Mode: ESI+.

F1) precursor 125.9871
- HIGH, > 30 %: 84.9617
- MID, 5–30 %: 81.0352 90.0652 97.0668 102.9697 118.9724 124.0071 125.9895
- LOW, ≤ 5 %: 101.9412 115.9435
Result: Tentative composition C3H6Cl2N+. This scan alone may not settle the call. Eluted at 3.4 min.

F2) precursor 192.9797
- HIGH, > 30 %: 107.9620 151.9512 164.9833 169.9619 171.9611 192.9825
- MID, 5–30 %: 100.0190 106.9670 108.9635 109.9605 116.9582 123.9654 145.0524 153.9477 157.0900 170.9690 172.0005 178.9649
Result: Reads as inorganic or metal-containing ion. Eluted at 3.3 min.

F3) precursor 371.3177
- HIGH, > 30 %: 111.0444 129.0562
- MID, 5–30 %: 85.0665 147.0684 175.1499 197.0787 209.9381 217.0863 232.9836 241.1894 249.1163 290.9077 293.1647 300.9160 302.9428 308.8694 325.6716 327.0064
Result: Tentative composition C22H43O4+. This scan alone may not settle the call. Much of the strong signal is not assigned to this ion. Eluted at 3.3 min.

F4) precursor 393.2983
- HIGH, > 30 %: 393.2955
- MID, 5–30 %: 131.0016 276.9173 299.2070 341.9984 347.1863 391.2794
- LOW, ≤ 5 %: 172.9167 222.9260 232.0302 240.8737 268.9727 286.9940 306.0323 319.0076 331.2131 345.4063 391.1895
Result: Tentative composition C22H42NaO4+. This ion alone may not settle the call. Eluted at 3.3 min.

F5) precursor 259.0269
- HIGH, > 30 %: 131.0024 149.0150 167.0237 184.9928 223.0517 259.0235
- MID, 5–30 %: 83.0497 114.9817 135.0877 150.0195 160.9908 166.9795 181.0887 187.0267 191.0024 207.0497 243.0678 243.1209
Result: No annotation. Eluted at 3.3 min.

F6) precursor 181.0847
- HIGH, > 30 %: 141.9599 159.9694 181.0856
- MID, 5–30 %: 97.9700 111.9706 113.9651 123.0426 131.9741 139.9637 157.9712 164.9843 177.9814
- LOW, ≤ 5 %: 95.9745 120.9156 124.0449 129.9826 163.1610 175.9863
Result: Reads as inorganic or metal-containing ion. Eluted at 3.2 min.

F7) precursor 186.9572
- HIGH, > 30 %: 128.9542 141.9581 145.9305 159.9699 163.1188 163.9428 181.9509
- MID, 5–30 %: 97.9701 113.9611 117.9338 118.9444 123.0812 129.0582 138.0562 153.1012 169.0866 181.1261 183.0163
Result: Reads as inorganic or metal-containing ion. This scan alone may not settle the call. Eluted at 3.4 min.

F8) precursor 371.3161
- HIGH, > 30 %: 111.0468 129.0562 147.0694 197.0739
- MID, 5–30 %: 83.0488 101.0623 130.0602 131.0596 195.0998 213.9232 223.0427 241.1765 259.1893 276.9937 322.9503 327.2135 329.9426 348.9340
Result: Tentative composition C22H43O4+. Much of the strong signal is not assigned to this ion. Eluted at 3.3 min.

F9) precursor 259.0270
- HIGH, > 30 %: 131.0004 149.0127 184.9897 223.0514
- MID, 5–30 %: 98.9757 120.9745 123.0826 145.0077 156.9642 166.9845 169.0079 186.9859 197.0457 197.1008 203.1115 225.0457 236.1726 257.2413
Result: Precursor loses HCl to 223.0514. Eluted at 3.4 min.

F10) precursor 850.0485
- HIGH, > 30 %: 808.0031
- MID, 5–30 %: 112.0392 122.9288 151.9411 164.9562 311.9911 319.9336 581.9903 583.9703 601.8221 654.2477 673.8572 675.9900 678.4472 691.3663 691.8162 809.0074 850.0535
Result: Precursor loses C3H6 to 808.0031. Eluted at 3.2 min.

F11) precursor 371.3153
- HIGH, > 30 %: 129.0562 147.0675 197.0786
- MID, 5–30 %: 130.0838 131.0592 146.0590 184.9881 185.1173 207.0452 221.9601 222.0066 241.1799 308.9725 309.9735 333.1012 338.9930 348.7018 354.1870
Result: Tentative composition C22H43O4+. Much of the strong signal is not assigned to this ion. Eluted at 3.3 min.

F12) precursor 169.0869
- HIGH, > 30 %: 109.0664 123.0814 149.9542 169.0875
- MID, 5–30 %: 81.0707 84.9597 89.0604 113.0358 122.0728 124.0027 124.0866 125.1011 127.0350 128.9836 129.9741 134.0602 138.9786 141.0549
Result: Precursor loses C2H4 to 141.0549, CH2O2 to 123.0814, C2H4O2 to 109.0664. Eluted at 3.3 min.

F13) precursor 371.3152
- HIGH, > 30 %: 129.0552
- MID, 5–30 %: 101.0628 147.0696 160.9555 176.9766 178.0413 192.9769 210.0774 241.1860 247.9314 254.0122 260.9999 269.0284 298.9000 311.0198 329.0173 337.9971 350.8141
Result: Tentative composition C22H43O4+. Much of the strong signal is not assigned to this ion. Eluted at 3.3 min.

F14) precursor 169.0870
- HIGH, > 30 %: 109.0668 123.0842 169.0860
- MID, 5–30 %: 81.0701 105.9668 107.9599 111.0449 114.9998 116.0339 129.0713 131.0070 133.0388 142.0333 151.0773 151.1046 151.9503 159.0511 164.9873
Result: The ion is C9H13O3+. This scan alone may not settle the call. Eluted at 3.3 min.

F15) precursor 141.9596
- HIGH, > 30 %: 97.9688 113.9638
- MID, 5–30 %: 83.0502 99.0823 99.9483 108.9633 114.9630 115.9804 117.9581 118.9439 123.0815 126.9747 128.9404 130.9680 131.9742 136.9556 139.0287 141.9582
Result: Reads as inorganic or metal-containing ion. This scan alone may not settle the call. Eluted at 3.3 min.

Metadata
Sample origin: Mus musculus
Instrument: maXis 4G
Preparation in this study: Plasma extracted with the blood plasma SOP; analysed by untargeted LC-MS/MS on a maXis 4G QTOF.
Run details: group: germ-free mouse
Study: Nobel twin study blood plasma
MassIVE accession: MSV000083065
